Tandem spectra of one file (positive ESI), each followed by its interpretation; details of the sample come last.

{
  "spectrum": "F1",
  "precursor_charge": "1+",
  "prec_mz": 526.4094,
  "peak_list": [[55.0160, 25], [55.0563, 4], [56.0573, 19], [57.0344, 22, "C3H5O+"], [57.0728, 10], [66.0399, 13], [67.0536, 96, "C5H7+"], [68.0583, 69], [69.0704, 15, "C5H9+"], [81.0696, 20, "C6H9+"], [83.0859, 30, "C6H11+"], [84.0798, 18, "C5H10N+"], [91.0541, 29, "C7H7+"], [93.0673, 9], [105.0673, 6], [107.0822, 3], [109.1015, 100, "C8H13+"], [110.1042, 21], [118.0739, 5], [119.0881, 10], [130.9470, 5], [175.1474, 10, "C13H19+"], [210.1397, 3], [257.2083, 4], [257.7095, 5], [316.2925, 8]]
}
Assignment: Ion formula probably C30H56NO6+. (p = 0.57). Retention time: 10.0 min.

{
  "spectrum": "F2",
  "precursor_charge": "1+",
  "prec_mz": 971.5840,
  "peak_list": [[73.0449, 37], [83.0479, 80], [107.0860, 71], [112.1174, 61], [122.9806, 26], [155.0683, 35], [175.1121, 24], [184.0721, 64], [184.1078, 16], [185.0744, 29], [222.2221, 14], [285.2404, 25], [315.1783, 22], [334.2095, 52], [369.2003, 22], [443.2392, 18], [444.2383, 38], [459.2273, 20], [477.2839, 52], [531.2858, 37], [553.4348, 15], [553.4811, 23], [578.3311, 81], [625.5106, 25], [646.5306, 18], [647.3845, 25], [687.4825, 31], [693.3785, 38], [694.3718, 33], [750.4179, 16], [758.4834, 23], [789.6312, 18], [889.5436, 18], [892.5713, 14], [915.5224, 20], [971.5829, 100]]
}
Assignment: Losses from the precursor: C4H8 to 915.5224. Small ions: 107.0860 C8H11+. Retention time: 10.2 min.

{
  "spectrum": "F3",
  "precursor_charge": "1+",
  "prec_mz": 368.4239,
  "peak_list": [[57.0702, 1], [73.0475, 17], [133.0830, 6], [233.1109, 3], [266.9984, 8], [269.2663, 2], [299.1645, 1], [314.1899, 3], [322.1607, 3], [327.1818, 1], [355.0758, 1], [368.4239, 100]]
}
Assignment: Ion formula probably C25H54N+. Retention time: 10.3 min.

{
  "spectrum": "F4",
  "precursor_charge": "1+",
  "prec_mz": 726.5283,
  "peak_list": [[73.0275, 3], [81.0351, 4], [104.1078, 11, "C5H14NO+"], [119.0857, 100, "C9H11+"], [120.0896, 9], [135.0791, 4], [191.1042, 4], [199.0919, 7], [245.1160, 6, "C15H17O3+"], [253.2171, 5, "C16H29O2+"], [396.3162, 7], [411.3021, 3], [414.3261, 12, "C31H42+•"], [487.3900, 2], [523.4156, 4], [529.2336, 5], [547.3916, 6], [573.4787, 3], [591.3146, 3], [605.3193, 5], [645.4598, 3], [681.4705, 40, "C42H65O7+ (loss of C2H7N)"], [682.4755, 26, "C42H66O7+•"], [683.3024, 2], [685.4282, 6], [693.6011, 2], [724.4401, 2], [726.5251, 40, "precursor"]]
}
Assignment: Ion formula probably C44H72NO7+. (p = 0.54). Retention time: 10.3 min.

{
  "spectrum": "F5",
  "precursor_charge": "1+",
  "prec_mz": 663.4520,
  "peak_list": [[58.0428, 3], [74.0967, 8], [168.1086, 19], [217.1881, 3], [263.1737, 15], [281.0607, 7], [327.0802, 7], [335.2932, 3], [341.2330, 3], [375.2010, 14], [400.9834, 8], [439.1970, 13], [440.7397, 4], [495.2667, 16, "C30H40O4P+"], [496.2676, 31], [551.3273, 71, "C34H48O4P+"], [552.3346, 12, "C34H49O4P+•"], [553.3302, 15], [571.4390, 5], [607.3888, 100, "C38H56O4P+ (loss of C4H8)"], [608.1391, 5], [608.2419, 8], [608.3946, 42], [609.3565, 3], [609.3924, 12], [610.3950, 6], [648.4075, 6], [649.3561, 4], [663.4517, 70, "precursor"]]
}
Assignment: Tentatively Tris(2,4-di-tert-butylphenyl)phosphate, CC(C)(C)c1ccc(OP(=O)(Oc2ccc(C(C)(C)C)cc2C(C)(C)C)Oc2ccc(C(C)(C)C)cc2C(C)(C)C)c(C(C)(C)C)c1 (C42H63O4P, [M+H]+). (p = 0.55). Retention time: 10.3 min.
Candidates for C42H63O4P [M+H]+, with the chance of each: 0.55 Tris(2,4-di-tert-butylphenyl)phosphate, CC(C)(C)c1ccc(OP(=O)(Oc2ccc(C(C)(C)C)cc2C(C)(C)C)Oc2ccc(C(C)(C)C)cc2C(C)(C)C)c(C(C)(C)C)c1; 0.45 none of these

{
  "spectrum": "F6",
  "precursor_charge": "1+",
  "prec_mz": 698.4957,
  "peak_list": [[73.0654, 5, "C4H9O+"], [119.0851, 100, "C9H11+"], [120.0874, 6], [133.0602, 3], [135.0791, 4], [169.0959, 5], [235.0961, 5, "C13H15O4+"], [281.1303, 3], [299.2608, 3], [351.1669, 4], [413.3209, 6], [414.3226, 2], [430.2068, 3], [547.4070, 4], [548.4025, 2], [664.4716, 2], [681.4725, 25, "C42H65O7+ (loss of NH3)"], [681.6467, 3], [682.3978, 4], [682.4718, 25], [683.4761, 8], [684.4798, 6, "C41H66NO7+ (loss of CH2)"]]
}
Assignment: Ion formula probably C42H68NO7+. (p = 0.72). Retention time: 10.4 min.
Candidates for C42H64O7 [M+NH4]+, with the chance of each: 0.33 CCCCCCCCCCCCCCCCCC(=O)OCC(O)C1OC(c2ccc(C)c(C)c2)OC2COC(c3ccc(C)c(C)c3)OC21; 0.67 none of these

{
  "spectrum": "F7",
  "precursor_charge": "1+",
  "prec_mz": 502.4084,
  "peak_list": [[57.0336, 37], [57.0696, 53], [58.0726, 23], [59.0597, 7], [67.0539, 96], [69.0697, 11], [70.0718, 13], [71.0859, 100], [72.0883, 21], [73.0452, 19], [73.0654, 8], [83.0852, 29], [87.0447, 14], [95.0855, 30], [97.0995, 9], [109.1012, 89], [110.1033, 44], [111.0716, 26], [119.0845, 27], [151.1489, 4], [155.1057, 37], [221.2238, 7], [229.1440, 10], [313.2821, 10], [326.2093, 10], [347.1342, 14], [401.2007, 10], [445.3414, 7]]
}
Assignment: Small ions: 119.0845 C9H11+, 109.1012 C8H13+, 95.0855 C7H11+, 87.0447 C4H7O2+, 83.0852 C6H11+, 73.0654 C4H9O+, 71.0859 C5H11+, 69.0697 C5H9+, 67.0539 C5H7+, 59.0597 C2H7N2+, 57.0696 C4H9+, 57.0336 C3H5O+. Ranked ion formulas (unconfirmed): C28H56NO6+, score 0.48. Retention time: 10.4 min.

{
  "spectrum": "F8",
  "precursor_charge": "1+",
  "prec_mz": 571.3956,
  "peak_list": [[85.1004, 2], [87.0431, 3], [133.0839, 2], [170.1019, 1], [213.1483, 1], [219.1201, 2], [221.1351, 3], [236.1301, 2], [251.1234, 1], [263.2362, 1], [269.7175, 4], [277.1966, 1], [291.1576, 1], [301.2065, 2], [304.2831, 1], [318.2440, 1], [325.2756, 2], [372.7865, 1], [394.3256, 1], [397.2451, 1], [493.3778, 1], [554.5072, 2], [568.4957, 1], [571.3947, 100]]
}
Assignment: Small ions: 87.0431 C4H7O2+, 85.1004 C6H13+. Retention time: 10.4 min.

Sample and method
Source: Tolypocladium inflatum
Acquired on: 6545 Q-TOF LC/MS
Preparation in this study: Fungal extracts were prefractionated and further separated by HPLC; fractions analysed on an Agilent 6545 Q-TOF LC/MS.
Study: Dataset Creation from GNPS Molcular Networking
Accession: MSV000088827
